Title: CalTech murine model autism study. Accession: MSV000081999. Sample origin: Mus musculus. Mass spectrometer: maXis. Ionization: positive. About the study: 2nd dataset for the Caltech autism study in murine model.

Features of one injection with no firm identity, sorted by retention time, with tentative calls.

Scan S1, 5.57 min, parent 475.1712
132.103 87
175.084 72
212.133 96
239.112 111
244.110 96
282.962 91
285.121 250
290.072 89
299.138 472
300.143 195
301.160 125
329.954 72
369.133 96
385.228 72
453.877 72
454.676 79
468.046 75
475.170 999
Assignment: Neutral losses: C6H8O6 to 299.138.

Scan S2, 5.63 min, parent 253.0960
97.099 60
109.988 45
147.114 49
169.129 83
175.048 47 C9H7N2O2+ (C6H6 lost)
182.073 45
182.096 999 C13H12N+ (C2HNO2 lost)
188.021 66
188.998 62
200.020 55
201.084 49
205.080 51
209.977 53
225.104 239
235.062 77
243.037 49
247.083 72
253.096 366 C15H13N2O2+ (precursor)
Assignment: [M+H]+ of C15H12N2O2; best candidate, uncertain: phenytoin, O=C1NC(=O)C(c2ccccc2)(c2ccccc2)N1.
Chance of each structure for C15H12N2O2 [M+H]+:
  phenytoin, O=C1NC(=O)C(c2ccccc2)(c2ccccc2)N1, p=56%
  something else, p=44%

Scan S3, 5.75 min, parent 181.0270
78.922 71
83.046 111
98.973 999 C3ClN2+ (C4H6N2 lost)
100.991 99
113.960 87
116.983 71
121.060 71
140.001 237
142.920 111
149.005 87
149.865 47
158.008 174
175.020 67
176.009 118
Assignment: Tentative composition C7H6ClN4+.
Chance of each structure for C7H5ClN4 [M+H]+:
  4-chloro-2-methylpteridine, Cc1nc(Cl)c2nccnc2n1, p=10%
  something else, p=90%

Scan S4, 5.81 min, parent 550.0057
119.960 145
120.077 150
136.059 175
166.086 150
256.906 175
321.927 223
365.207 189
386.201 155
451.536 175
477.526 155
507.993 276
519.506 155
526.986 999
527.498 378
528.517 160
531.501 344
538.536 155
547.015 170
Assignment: Neutral losses: C2H2O to 507.993.

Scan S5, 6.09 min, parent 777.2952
86.093 59
245.076 39
251.100 39
257.140 57
284.119 42
285.121 46 C16H17N2O3+
299.138 999
300.142 327
303.130 175 C16H19N2O4+
458.343 37
475.167 716
476.173 158
487.276 37
601.264 191
602.261 65
609.299 37
731.433 37
777.304 189
Assignment: Tentative composition C39H45N4O13+.

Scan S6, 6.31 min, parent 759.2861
135.010 22
241.131 53 C15H17N2O+
279.110 30 C17H15N2O2+
297.123 203
298.126 60
299.139 69 C22H19O+
473.155 77
475.170 118
511.230 25
523.236 60
565.237 32
583.255 181
584.246 81
585.275 23
741.278 83
742.279 42
755.793 28
759.284 999 C39H43N4O12+ (precursor)
Assignment: Ion C39H43N4O12+, likely [M+H]+ of C39H42N4O12; structure open. Likely class: Tetrapyrroles and derivatives.

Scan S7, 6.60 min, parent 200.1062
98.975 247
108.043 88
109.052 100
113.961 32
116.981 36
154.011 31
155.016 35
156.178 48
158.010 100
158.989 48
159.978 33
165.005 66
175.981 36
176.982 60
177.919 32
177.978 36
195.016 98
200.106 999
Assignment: Tentative composition C13H14NO+.

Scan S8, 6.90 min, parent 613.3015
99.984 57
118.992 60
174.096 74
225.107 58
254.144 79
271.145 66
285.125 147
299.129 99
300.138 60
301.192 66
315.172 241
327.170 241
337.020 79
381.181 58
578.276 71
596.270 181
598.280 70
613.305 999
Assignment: Neutral losses: NH3 to 596.270.
